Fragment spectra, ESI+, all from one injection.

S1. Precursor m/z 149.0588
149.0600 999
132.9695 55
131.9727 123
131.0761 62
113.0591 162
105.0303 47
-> Ion formula probably C9H9O2+. tR 371 s.

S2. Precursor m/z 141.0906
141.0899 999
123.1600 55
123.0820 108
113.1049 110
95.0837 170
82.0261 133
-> C8H13O2+; most likely C8H12O2 as [M+H]+. No structure assigned. tR 373 s.

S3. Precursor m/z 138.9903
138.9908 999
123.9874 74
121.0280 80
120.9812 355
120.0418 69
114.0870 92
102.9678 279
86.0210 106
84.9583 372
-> Likely inorganic or metal-containing ion. tR 276 s.

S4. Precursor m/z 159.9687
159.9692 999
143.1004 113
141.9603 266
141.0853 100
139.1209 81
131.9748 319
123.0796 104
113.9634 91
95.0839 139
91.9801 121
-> Ion formula probably C4H2NO4S+. This spectrum alone may not be enough to confirm it. tR 331 s.
Peak formulas, by exact mass: 113.9634 C3NO2S+; 131.9748 C3H2NO3S+; 141.9603 C4NO3S+; 159.9692 C4H2NO4S+ (precursor)

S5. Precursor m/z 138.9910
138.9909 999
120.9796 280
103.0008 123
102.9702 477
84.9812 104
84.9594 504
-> Reads as calcium adduct ion (CaCH7O5+). tR 322 s.

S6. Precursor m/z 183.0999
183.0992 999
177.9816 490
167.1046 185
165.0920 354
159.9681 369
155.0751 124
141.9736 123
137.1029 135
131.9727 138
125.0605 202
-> By mass alone: 125.0605 C7H9O2+. tR 329 s.

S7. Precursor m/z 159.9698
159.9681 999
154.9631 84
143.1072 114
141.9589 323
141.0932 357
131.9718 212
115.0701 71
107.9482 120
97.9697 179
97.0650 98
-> Precursor loses H2O to 141.9589. tR 287 s.

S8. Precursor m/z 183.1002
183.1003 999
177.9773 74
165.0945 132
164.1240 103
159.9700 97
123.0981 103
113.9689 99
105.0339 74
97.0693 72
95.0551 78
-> Ion formula probably C10H15O3+. A better scan would help confirm this. tR 386 s.

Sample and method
Instrument: maXis
Run type: blank
Data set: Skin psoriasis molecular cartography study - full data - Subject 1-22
Tags: Skin, Psoriasis
